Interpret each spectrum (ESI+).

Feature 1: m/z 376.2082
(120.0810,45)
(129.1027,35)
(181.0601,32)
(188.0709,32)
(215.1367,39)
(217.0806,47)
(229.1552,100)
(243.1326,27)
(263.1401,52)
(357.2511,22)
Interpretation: By mass alone: 129.1027 C6H13N2O+, 120.0810 C8H10N+. No confident formula. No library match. RT 3.6 min.

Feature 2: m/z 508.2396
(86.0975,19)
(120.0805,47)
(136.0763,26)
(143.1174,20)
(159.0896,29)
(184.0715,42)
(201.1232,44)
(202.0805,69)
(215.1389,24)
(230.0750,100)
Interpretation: By mass alone: 143.1174 C7H15N2O+, 120.0805 C8H10N+. No confident formula. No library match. RT 3.6 min.

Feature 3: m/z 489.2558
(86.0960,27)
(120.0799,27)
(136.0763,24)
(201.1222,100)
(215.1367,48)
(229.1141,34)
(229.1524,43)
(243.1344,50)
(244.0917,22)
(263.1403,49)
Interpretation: Ion C21H37N4O9+, likely [M+H]+ of C21H36N4O9; structure open. A better scan would help confirm this. RT 3.7 min.
Fragment ions: 86.0960 = C5H12N+ | 120.0799 = C8H10N+ | 136.0763 = C8H10NO+ | 201.1222 = C9H17N2O3+ | 229.1141 = C5H17N4O6+ | 243.1344 = C11H19N2O4+ | 244.0917 = C9H14N3O5+ | 263.1403 = C17H17N3+•

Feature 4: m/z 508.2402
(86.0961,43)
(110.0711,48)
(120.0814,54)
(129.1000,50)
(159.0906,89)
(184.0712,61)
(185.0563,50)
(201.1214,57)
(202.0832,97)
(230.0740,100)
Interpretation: By mass alone: 159.0906 C10H11N2+, 110.0711 C5H8N3+, 86.0961 C5H12N+. No confident formula. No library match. RT 3.6 min.

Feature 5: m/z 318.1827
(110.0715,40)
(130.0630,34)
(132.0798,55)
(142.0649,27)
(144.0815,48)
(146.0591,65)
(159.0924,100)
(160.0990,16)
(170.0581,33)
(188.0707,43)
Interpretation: By mass alone: 142.0649 C10H8N+, 132.0798 C9H10N+. No confident formula. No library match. RT 3.6 min.

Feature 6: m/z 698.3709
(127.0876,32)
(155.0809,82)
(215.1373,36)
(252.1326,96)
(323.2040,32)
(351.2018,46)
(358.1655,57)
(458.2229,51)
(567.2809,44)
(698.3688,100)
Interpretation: Ion C31H52N7O11+, likely [M+H]+ of C31H51N7O11; structure open. RT 3.5 min.
Fragment ions: 155.0809 = C7H11N2O2+ | 323.2040 = C11H27N6O5+ | 458.2229 = C19H32N5O8+ | 698.3688 = C31H52N7O11+ precursor

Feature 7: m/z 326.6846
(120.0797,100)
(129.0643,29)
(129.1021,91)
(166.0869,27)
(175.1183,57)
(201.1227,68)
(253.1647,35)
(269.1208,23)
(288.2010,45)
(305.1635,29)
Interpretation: No confident formula. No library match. RT 3.4 min.

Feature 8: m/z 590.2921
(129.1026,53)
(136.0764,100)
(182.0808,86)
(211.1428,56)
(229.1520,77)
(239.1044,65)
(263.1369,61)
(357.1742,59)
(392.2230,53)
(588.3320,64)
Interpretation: By mass alone: 129.1026 C6H13N2O+. No confident formula. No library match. RT 3.6 min.

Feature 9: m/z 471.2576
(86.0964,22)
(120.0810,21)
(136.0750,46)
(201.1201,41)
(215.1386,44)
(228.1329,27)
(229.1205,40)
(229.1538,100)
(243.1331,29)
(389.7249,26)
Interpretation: By mass alone: 120.0810 C8H10N+, 86.0964 C5H12N+. No confident formula. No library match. RT 3.5 min.

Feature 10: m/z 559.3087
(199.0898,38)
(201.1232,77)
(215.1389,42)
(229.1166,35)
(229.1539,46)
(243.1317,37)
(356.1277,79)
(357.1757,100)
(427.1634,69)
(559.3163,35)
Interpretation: Ion formula probably C24H43N6O9+. A better scan would help confirm this. RT 3.3 min.
Fragment ions: 201.1232 = C9H17N2O3+ | 215.1389 = C10H19N2O3+ | 229.1166 = C8H15N5O3+• | 229.1539 = C11H21N2O3+ | 243.1317 = C9H17N5O3+• | 357.1757 = C15H25N4O6+

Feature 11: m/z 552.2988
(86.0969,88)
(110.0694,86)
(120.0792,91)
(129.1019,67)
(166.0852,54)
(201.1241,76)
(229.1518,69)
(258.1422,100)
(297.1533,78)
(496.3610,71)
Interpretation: By mass alone: 129.1019 C6H13N2O+, 86.0969 C5H12N+. No confident formula. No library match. RT 3.6 min.

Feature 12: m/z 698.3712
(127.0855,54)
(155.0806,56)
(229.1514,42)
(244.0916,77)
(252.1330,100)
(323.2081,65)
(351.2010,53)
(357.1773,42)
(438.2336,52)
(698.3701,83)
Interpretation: Ion formula probably C31H52N7O11+. A better scan would help confirm this. RT 3.3 min.
Fragment ions: 127.0855 = C6H11N2O+ | 155.0806 = C7H11N2O2+ | 244.0916 = C9H14N3O5+ | 252.1330 = C12H18N3O3+ | 698.3701 = C31H52N7O11+ precursor

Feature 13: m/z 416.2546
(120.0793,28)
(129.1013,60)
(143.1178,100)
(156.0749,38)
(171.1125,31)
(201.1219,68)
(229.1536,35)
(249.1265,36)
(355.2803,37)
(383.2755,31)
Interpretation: By mass alone: 171.1125 C8H15N2O2+, 143.1178 C7H15N2O+. No confident formula. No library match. RT 3.5 min.

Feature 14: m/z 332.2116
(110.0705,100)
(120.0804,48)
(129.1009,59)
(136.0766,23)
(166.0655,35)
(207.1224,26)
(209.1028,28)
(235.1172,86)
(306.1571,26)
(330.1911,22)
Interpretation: By mass alone: 166.0655 C12H8N+, 120.0804 C8H10N+, 110.0705 C5H8N3+. No confident formula. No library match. RT 3.7 min.

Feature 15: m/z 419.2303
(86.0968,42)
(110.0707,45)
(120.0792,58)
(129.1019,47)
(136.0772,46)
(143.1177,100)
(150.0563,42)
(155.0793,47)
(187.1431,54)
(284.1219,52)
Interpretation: By mass alone: 143.1177 C7H15N2O+, 129.1019 C6H13N2O+, 110.0707 C5H8N3+, 86.0968 C5H12N+. No confident formula. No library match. RT 3.3 min.

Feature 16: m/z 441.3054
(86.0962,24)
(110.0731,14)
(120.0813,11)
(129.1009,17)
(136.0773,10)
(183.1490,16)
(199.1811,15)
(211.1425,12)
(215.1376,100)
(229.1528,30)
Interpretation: Ion C22H41N4O5+, likely [M+H]+ of C22H40N4O5; structure open. A better scan would help confirm this. RT 3.6 min.
Fragment ions: 86.0962 = C5H12N+ | 120.0813 = C8H10N+ | 183.1490 = C10H19N2O+ | 215.1376 = C10H19N2O3+

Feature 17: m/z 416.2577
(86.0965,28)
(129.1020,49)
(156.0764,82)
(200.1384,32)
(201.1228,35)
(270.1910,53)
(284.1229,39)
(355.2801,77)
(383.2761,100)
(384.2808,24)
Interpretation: By mass alone: 156.0764 C6H10N3O2+, 129.1020 C6H13N2O+, 86.0965 C5H12N+. No confident formula. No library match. RT 3.5 min.

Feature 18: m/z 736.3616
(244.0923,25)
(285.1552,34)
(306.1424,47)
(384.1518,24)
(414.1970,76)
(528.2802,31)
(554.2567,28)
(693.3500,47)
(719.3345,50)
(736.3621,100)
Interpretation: Losses from the precursor: NH3 to 719.3345. No confident formula. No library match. RT 3.3 min.

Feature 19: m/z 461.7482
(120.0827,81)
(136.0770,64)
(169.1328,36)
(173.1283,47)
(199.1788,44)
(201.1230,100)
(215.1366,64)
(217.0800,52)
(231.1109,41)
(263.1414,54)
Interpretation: By mass alone: 173.1283 C8H17N2O2+. No confident formula. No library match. RT 3.6 min.

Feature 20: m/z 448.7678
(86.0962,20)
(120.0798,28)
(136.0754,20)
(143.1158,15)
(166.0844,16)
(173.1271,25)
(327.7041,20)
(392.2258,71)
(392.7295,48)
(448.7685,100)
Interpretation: By mass alone: 136.0754 C8H10NO+, 120.0798 C8H10N+, 86.0962 C5H12N+. No confident formula. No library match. RT 3.5 min.

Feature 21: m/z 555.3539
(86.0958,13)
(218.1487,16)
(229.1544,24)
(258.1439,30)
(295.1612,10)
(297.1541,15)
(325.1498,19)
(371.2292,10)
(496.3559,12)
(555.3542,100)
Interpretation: By mass alone: 86.0958 C5H12N+. No confident formula. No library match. RT 3.6 min.

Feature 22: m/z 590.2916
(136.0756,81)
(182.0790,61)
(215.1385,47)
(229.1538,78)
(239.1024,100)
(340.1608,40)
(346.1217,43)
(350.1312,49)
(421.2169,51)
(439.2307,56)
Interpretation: By mass alone: 136.0756 C8H10NO+. No confident formula. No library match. RT 3.6 min.

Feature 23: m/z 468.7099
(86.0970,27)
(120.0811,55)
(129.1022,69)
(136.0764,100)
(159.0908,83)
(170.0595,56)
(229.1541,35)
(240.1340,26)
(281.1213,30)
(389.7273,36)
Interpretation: By mass alone: 159.0908 C10H11N2+, 129.1022 C6H13N2O+, 120.0811 C8H10N+. No confident formula. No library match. RT 3.6 min.

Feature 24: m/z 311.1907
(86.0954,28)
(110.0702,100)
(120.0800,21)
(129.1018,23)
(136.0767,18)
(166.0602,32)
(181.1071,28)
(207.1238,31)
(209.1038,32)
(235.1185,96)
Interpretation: By mass alone: 129.1018 C6H13N2O+, 120.0800 C8H10N+. No confident formula. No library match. RT 3.3 min.

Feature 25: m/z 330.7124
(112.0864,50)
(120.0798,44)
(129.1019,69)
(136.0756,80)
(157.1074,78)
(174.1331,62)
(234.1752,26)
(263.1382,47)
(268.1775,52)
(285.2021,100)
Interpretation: By mass alone: 129.1019 C6H13N2O+, 120.0798 C8H10N+, 112.0864 C5H10N3+. No confident formula. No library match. RT 3.3 min.

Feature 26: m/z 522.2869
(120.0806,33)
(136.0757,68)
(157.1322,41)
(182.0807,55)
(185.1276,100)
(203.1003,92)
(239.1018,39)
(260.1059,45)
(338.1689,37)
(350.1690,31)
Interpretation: By mass alone: 136.0757 C8H10NO+, 120.0806 C8H10N+. No confident formula. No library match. RT 3.4 min.

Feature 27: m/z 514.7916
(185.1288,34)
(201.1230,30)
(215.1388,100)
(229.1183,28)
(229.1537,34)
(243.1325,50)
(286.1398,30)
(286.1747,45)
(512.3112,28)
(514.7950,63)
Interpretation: No confident formula. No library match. RT 3.5 min.

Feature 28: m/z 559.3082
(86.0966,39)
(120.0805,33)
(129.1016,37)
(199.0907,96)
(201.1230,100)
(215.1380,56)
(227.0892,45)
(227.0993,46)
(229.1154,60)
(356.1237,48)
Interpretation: Ion formula probably C24H43N6O9+. A better scan would help confirm this. RT 3.4 min.
Fragment ions: 86.0966 = C5H12N+ | 120.0805 = C8H10N+ | 129.1016 = C6H13N2O+ | 201.1230 = C9H17N2O3+ | 215.1380 = C10H19N2O3+ | 229.1154 = C8H15N5O3+•

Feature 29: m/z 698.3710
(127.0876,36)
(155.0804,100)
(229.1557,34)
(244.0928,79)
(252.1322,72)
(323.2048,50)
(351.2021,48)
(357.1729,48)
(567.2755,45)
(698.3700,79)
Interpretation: Ion formula probably C31H52N7O11+. A better scan would help confirm this. RT 3.3 min.
Fragment ions: 155.0804 = C7H11N2O2+ | 323.2048 = C15H31O7+ | 357.1729 = C10H25N6O8+ | 567.2755 = C25H39N6O9+ loss of C6H13NO2

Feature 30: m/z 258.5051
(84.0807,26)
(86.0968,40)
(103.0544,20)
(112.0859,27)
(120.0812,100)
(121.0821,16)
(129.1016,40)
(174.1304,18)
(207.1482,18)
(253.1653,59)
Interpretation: No confident formula. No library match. RT 3.5 min.

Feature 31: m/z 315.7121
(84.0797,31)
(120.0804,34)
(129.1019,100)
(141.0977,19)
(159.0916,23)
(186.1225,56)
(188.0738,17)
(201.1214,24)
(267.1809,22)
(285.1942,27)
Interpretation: No confident formula. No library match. RT 3.4 min.

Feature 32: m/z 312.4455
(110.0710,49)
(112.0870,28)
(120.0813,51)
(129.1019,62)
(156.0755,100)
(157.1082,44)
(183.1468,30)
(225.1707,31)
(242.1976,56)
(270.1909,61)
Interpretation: By mass alone: 110.0710 C5H8N3+. No confident formula. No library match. RT 3.6 min.

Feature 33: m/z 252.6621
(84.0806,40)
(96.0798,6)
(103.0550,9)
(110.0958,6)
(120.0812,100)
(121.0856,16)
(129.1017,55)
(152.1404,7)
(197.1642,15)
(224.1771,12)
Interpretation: No confident formula. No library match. RT 3.6 min.

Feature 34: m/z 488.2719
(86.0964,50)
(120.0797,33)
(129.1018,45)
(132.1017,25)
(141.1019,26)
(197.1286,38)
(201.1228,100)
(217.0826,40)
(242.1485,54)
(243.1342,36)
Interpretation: Ion formula probably C21H38N5O8+. RT 3.5 min.
Fragment ions: 86.0964 = C5H12N+ | 120.0797 = C8H10N+ | 129.1018 = C6H13N2O+ | 132.1017 = C6H14NO2+ | 141.1019 = C7H13N2O+ | 197.1286 = C10H17N2O2+ | 201.1228 = C9H17N2O3+ | 242.1485 = C11H20N3O3+ | 243.1342 = C11H19N2O4+

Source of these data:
Sample origin: Homo sapiens
Acquired on: maXis
Run details: clinical group: cystic fibrosis; method: Bruker maXis Impact II, C18 reversed-phase LC-MS/MS; extract: ethyl acetate and methanol; material: sputum
Study: Longitudinal CF Sputum Samples
